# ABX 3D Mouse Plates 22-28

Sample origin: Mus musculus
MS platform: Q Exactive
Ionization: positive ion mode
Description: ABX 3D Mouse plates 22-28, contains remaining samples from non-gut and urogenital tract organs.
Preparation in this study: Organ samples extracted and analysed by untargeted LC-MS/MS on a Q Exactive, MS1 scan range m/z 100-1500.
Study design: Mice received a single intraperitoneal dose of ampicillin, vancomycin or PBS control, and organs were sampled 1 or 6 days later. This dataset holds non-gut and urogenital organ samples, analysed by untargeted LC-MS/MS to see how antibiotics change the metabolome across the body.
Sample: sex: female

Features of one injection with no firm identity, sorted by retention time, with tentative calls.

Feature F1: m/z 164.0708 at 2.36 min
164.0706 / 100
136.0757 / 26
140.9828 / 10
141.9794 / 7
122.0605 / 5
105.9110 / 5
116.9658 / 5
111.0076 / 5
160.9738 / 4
C9H10NO2+; most likely C9H9NO2 as [M+H]+. No structure assigned.

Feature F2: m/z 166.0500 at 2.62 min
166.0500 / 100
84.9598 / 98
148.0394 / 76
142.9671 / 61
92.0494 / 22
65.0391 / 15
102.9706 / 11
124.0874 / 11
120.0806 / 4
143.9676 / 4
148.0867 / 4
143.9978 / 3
Reads as calcium adduct ion (CaC2H12N3O3+). Confidence 0.58.

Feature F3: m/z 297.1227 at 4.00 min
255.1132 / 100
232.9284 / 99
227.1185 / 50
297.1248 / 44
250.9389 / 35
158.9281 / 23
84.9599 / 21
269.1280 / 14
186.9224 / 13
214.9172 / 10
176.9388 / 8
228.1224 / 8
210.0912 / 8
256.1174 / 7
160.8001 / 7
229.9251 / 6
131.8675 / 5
Precursor loses CO to 269.1280, C2H2O to 255.1132.

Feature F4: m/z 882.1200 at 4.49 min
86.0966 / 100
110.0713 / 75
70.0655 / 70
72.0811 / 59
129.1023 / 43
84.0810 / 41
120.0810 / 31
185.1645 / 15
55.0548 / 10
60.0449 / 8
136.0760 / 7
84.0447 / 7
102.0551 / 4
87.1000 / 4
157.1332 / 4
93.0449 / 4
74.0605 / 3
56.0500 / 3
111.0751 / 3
Low-mass fragments fit 136.0760 C8H10NO+, 129.1023 C6H13N2O+, 120.0810 C8H10N+, 110.0713 C5H8N3+, 86.0966 C5H12N+, 84.0810 C5H10N+, 84.0447 C4H6NO+, 72.0811 C4H10N+, 70.0655 C4H8N+, 60.0449 C2H6NO+, 55.0548 C4H7+. Often a marker: 120.0810 (phenylalanine immonium), 110.0713 (histidine immonium), 86.0966 (leucine or isoleucine immonium); isomers are possible.

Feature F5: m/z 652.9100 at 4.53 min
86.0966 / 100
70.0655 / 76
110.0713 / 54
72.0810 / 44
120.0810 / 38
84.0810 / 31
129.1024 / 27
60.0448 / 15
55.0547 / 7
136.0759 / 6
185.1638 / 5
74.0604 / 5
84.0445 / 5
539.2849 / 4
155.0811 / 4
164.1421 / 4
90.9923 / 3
Low-mass fragments fit 136.0759 C8H10NO+, 129.1024 C6H13N2O+, 120.0810 C8H10N+, 110.0713 C5H8N3+, 86.0966 C5H12N+, 84.0810 C5H10N+, 74.0604 C3H8NO+, 72.0810 C4H10N+, 70.0655 C4H8N+, 60.0448 C2H6NO+, 55.0547 C4H7+. Often a marker: 120.0810 (phenylalanine immonium), 110.0713 (histidine immonium), 86.0966 (leucine or isoleucine immonium); isomers are possible.

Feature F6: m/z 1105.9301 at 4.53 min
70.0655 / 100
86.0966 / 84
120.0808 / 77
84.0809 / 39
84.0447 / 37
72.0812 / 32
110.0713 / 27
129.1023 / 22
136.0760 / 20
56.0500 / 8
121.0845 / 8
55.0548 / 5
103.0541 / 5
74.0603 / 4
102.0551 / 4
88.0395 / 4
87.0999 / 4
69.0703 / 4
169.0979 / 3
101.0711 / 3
Low-mass fragments fit 136.0760 C8H10NO+, 129.1023 C6H13N2O+, 120.0808 C8H10N+, 110.0713 C5H8N3+, 86.0966 C5H12N+, 84.0809 C5H10N+, 84.0447 C4H6NO+, 72.0812 C4H10N+, 70.0655 C4H8N+. Often a marker: 136.0760 (tyrosine immonium), 120.0808 (phenylalanine immonium), 110.0713 (histidine immonium); isomers are possible.

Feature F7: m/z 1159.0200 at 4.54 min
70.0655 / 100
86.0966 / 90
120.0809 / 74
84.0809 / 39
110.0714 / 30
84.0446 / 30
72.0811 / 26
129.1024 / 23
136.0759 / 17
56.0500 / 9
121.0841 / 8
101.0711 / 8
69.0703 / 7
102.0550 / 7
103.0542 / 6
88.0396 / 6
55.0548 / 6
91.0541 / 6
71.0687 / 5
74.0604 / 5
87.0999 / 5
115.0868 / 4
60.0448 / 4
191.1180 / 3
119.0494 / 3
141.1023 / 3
Low-mass fragments fit 136.0759 C8H10NO+, 129.1024 C6H13N2O+, 120.0809 C8H10N+, 110.0714 C5H8N3+, 103.0542 C8H7+, 102.0550 C4H8NO2+, 101.0711 C4H9N2O+, 91.0541 C7H7+, 88.0396 C3H6NO2+, 86.0966 C5H12N+, 84.0809 C5H10N+, 84.0446 C4H6NO+, 74.0604 C3H8NO+, 72.0811 C4H10N+, 70.0655 C4H8N+, 69.0703 C5H9+, 56.0500 C3H6N+. Often a marker: 136.0759 (tyrosine immonium), 120.0809 (phenylalanine immonium), 110.0714 (histidine immonium); isomers are possible.

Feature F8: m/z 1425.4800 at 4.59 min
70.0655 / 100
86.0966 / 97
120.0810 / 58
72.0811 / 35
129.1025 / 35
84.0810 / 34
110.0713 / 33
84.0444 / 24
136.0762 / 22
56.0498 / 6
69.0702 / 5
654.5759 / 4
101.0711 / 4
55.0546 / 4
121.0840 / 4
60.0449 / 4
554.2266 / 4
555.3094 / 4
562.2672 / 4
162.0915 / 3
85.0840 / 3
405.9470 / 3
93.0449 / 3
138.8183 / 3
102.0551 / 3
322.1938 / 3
Low-mass fragments fit 136.0762 C8H10NO+, 129.1025 C6H13N2O+, 120.0810 C8H10N+, 110.0713 C5H8N3+, 86.0966 C5H12N+, 84.0810 C5H10N+, 84.0444 C4H6NO+, 72.0811 C4H10N+, 70.0655 C4H8N+, 56.0498 C3H6N+. Often a marker: 136.0762 (tyrosine immonium), 120.0810 (phenylalanine immonium), 110.0713 (histidine immonium); isomers are possible.

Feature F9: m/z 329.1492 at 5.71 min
301.1544 / 100 (C17H21N2O3+ (loss of CO))
286.1318 / 59 (C16H18N2O3+•)
241.1337 / 42 (C15H17N2O+ (loss of C3H4O3))
283.1446 / 29 (C17H19N2O2+ (loss of CH2O2))
268.2630 / 28
284.1270 / 28
269.1281 / 13 (C16H17N2O2+ (loss of C2H4O2))
329.1500 / 11 (C18H21N2O4+ precursor)
271.1086 / 11 (C15H15N2O3+ (loss of C3H6O))
269.0730 / 11
264.8719 / 9
161.0318 / 7
211.0870 / 7 (C13H11N2O+)
248.9272 / 7
213.2396 / 7
50.9659 / 5
C18H21N2O4+; most likely C18H20N2O4 as [M+H]+. No structure assigned. Confidence 0.81.
Possible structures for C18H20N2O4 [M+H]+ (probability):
  C=CC1=C(C)C(=Cc2[nH]c(C=O)c(CCC(=O)OC)c2C)NC1=O, p=7%
  C=CC1=C(C)C(=O)NC1=Cc1[nH]c(C=O)c(CCC(=O)OC)c1C, p=6%
  CCC1=C(C)C(=O)n2c1cc1c(C)c(CCC(=O)O)c(C)n1c2=O, p=4%
  CCC1=C(C)C(=O)n2c1cc1c(C)c(CC(=O)OC)c(C)n1c2=O, p=3%
  CCC1=C2CCc3c([nH]c(C=O)c3CCC(=O)OC)C=C2NC1=O, p=3%
  other, p=77%

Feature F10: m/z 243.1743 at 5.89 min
243.1748 / 100 (C17H23O+ precursor)
173.0957 / 12 (C12H13O+ (loss of C5H10))
199.1476 / 9 (C15H19+ (loss of C2H4O))
131.0858 / 8 (C10H11+)
84.9602 / 7
145.1014 / 6 (C11H13+ (loss of C6H10O))
169.1017 / 5 (C13H13+ (loss of C4H10O))
C17H23O+; most likely C17H22O as [M+H]+. No structure assigned. Confidence 0.72.
Possible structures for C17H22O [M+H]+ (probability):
  CC1(C)CCC(C)(C)c2cc3c(cc21)CCC3=O, p=42%
  Cc1cc2c(c3c1C(=O)CC3)C(C)CCC2(C)C, p=13%
  2,5,5,7,7-pentamethyl-3,6-dihydro-2H-s-indacen-1-one, CC1Cc2cc3c(cc2C1=O)C(C)(C)CC3(C)C, p=11%
  other, p=34%

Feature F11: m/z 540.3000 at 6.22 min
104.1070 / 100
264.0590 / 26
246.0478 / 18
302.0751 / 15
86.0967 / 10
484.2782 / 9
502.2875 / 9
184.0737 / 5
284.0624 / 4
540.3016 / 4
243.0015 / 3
Low-mass fragments fit 104.1070 C5H14NO+, 86.0967 C5H12N+. Often a marker: 104.1070 (choline); isomers are possible.

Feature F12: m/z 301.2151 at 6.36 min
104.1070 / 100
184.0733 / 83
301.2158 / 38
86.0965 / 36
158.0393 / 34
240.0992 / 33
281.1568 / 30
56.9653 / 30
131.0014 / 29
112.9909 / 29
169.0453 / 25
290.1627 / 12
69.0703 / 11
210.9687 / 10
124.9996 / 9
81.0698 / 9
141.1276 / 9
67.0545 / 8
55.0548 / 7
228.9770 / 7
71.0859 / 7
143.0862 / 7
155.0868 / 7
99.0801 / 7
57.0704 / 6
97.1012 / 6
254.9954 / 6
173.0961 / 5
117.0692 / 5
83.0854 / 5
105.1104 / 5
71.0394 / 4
Low-mass fragments fit 141.1276 C9H17O+, 99.0801 C6H11O+, 97.1012 C7H13+, 86.0965 C5H12N+, 81.0698 C6H9+, 71.0859 C5H11+, 69.0703 C5H9+, 67.0545 C5H7+.

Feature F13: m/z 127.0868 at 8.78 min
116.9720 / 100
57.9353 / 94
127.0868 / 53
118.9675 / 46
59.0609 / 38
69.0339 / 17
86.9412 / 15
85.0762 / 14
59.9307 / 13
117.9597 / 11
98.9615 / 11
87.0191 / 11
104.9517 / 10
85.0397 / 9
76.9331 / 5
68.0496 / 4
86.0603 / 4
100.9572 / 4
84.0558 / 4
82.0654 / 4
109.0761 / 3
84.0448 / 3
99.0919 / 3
C6H11N2O+; most likely C6H10N2O as [M+H]+. No structure assigned. Some main peaks are unassigned, so the spectrum may be mixed.

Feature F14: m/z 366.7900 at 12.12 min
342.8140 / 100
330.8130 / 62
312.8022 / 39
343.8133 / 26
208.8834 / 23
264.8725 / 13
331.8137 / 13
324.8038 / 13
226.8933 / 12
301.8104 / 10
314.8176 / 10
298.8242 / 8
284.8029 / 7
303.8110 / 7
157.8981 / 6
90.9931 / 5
Likely inorganic or metal-containing ion. Confidence 0.80.
